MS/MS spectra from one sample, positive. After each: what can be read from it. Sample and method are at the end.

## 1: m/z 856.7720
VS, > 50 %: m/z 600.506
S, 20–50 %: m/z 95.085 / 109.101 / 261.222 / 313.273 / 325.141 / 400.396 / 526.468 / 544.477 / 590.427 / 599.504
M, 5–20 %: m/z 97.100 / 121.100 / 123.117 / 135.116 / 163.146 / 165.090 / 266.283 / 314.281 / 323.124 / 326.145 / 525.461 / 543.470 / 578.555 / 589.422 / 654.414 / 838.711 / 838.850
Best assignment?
Best ion formula, uncertain: C55H102NO5+. This scan alone may not settle the call. RT 27.8 min.

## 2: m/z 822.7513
VS, > 50 %: m/z 535.558 / 549.549 / 551.525 / 563.562
S, 20–50 %: m/z 523.537 / 537.596 [C37H77O+]
M, 5–20 %: m/z 565.589 [C38H77O2+] / 577.666 / 804.814 / 805.835
W, ≤ 5 %: m/z 521.545 / 536.929 / 552.271 / 579.703 / 591.626
Identity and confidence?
Best ion formula, uncertain: C51H100NO6+. RT 27.7 min.

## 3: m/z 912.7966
VS, > 50 %: m/z 603.553 [C36H75O6+] / 895.861
S, 20–50 %: m/z 613.523 / 615.574
M, 5–20 %: m/z 563.543 / 564.556 / 565.576 / 589.600 / 591.610 / 599.544 / 601.543 / 617.628 / 627.579 / 877.757 / 895.119
W, ≤ 5 %: m/z 275.184 [C14H27O5+] / 339.271 / 566.577 / 567.645 / 587.590 / 590.604 / 593.594 / 604.156 / 614.719 / 625.567 / 629.646 / 641.686 / 653.708
Identity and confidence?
Best ion formula, uncertain: C58H106NO6+. Class: Glycerolipids. RT 27.8 min.

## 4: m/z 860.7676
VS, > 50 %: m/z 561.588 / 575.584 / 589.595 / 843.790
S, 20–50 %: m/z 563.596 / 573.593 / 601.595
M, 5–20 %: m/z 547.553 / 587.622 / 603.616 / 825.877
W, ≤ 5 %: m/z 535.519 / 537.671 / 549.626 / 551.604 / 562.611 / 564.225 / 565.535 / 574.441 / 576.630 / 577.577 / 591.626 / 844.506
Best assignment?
Best ion formula, uncertain: C54H102NO6+. This scan alone may not settle the call. RT 27.6 min.

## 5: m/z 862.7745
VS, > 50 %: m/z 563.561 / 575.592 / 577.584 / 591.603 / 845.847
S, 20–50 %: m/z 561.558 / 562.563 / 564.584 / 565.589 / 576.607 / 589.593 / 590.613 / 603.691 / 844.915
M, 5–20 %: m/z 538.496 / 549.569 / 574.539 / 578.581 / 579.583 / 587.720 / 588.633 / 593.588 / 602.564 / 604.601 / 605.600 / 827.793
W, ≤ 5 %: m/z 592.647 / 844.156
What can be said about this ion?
Best ion formula, uncertain: C54H102NO6+. The selected precursor is its M+2 isotope peak. RT 27.8 min.

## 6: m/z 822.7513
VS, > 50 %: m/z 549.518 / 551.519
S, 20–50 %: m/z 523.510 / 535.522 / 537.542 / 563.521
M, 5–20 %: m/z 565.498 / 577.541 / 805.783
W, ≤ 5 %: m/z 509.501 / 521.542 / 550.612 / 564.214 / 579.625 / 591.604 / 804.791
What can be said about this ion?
Best ion formula, uncertain: C51H100NO6+. RT 27.9 min.

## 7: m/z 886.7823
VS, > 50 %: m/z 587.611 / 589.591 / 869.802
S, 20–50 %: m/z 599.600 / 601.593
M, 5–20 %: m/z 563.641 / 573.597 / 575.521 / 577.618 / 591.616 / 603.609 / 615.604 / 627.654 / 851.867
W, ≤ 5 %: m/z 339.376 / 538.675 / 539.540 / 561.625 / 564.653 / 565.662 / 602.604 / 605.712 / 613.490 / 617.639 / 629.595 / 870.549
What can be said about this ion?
Composition C56H104NO6+; not identified further. This scan alone may not settle the call. RT 27.7 min.

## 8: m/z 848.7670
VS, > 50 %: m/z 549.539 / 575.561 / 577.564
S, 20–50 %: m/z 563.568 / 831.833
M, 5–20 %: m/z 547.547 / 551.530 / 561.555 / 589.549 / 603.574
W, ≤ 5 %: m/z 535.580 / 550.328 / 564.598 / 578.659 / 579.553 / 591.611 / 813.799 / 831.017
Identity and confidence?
Best ion formula, uncertain: C53H102NO6+. RT 27.8 min.

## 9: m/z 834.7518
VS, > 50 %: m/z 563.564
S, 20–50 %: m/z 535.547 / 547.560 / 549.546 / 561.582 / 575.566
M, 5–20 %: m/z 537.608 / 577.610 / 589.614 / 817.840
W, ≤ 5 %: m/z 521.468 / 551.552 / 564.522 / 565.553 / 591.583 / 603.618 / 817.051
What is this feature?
Best ion formula, uncertain: C52H100NO6+. RT 27.7 min.

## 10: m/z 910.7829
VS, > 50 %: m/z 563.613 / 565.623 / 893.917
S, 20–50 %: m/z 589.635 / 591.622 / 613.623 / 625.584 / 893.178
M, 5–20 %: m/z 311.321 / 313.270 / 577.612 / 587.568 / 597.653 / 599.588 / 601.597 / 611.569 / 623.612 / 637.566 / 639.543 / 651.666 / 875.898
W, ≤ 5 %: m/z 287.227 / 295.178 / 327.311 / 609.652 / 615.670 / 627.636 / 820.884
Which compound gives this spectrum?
Best ion formula, uncertain: C58H104NO6+. RT 27.8 min.

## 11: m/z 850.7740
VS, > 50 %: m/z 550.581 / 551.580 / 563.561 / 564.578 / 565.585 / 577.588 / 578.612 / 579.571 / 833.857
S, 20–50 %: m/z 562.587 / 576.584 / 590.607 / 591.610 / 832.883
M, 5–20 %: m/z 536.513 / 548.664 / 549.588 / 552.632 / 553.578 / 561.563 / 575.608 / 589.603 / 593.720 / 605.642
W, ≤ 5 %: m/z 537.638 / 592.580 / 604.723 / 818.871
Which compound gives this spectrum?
Best ion formula, uncertain: C53H102NO6+. The selected precursor is its M+2 isotope peak. RT 27.8 min.

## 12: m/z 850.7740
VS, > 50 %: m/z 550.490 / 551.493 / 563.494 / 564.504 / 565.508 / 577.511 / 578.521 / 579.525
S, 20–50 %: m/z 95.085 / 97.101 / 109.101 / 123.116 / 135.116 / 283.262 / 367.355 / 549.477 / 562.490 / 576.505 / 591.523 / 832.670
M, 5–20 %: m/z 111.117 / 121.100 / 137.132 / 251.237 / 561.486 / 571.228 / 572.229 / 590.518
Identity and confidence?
Best ion formula, uncertain: C53H102NO6+. The selected precursor is its M+2 isotope peak. RT 27.8 min.

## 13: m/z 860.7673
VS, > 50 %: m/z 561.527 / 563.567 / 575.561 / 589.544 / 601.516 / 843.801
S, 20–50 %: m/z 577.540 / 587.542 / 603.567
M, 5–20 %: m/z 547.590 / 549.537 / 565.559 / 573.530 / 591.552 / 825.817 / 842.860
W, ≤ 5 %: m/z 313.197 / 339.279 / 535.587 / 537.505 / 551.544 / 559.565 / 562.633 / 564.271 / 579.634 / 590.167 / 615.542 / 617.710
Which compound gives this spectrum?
Best ion formula, uncertain: C54H102NO6+. RT 27.8 min.

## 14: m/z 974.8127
VS, > 50 %: m/z 651.576
S, 20–50 %: m/z 957.818
M, 5–20 %: m/z 363.316 / 653.585 [C44H77O3+]
W, ≤ 5 %: m/z 271.219 / 289.232 / 365.369 / 577.547 / 627.596 / 637.571 / 649.606 / 652.327 / 665.550 / 669.682 / 939.942
What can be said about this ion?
Best ion formula, uncertain: C63H108NO6+. RT 27.9 min.

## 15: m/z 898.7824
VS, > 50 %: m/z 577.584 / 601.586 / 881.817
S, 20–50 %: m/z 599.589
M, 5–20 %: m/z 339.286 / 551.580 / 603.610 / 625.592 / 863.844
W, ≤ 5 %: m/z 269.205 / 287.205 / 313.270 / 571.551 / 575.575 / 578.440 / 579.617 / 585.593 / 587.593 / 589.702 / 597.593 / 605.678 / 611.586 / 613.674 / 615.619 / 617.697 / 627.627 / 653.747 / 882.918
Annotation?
Best ion formula, uncertain: C57H104NO6+. This scan alone may not settle the call. RT 27.8 min.

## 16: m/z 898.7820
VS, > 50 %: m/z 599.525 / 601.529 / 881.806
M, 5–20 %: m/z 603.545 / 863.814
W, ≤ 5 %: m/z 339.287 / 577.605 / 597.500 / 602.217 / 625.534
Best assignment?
Best ion formula, uncertain: C57H104NO6+. This scan alone may not settle the call. RT 27.7 min.

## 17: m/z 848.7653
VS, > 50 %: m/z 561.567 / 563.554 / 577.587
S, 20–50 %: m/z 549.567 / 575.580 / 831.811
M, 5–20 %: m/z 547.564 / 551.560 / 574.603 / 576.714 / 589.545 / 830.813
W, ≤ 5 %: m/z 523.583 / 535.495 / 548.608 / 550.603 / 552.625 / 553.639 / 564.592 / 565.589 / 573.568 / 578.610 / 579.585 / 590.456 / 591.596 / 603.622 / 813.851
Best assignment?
Best ion formula, uncertain: C53H102NO6+. This scan alone may not settle the call. RT 27.7 min.

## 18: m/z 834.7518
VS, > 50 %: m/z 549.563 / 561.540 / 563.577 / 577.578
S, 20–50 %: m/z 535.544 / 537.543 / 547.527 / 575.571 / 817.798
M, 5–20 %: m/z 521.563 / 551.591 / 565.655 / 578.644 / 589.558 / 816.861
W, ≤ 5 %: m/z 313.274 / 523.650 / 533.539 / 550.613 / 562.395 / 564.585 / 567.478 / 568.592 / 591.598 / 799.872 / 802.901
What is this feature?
Best ion formula, uncertain: C52H100NO6+. RT 27.8 min.

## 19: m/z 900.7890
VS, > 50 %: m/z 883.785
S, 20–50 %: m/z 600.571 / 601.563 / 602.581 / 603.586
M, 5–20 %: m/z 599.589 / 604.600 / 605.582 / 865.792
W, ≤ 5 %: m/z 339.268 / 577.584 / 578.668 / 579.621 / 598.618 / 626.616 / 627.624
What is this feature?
Best ion formula, uncertain: C57H104NO6+. The selected precursor is its M+2 isotope peak. RT 27.7 min.

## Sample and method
Source given for the study: soil microbial community
Acquired on: LTQ Orbitrap Velos Pro
Preparation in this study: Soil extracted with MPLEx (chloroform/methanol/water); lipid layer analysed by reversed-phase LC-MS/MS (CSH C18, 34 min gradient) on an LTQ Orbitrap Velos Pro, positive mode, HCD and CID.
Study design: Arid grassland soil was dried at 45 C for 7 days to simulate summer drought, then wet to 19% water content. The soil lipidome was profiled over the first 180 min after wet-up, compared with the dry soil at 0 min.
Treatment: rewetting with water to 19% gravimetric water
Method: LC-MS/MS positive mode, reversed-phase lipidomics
Time: 20 min after wet-up
Material: arid grassland soil
Project: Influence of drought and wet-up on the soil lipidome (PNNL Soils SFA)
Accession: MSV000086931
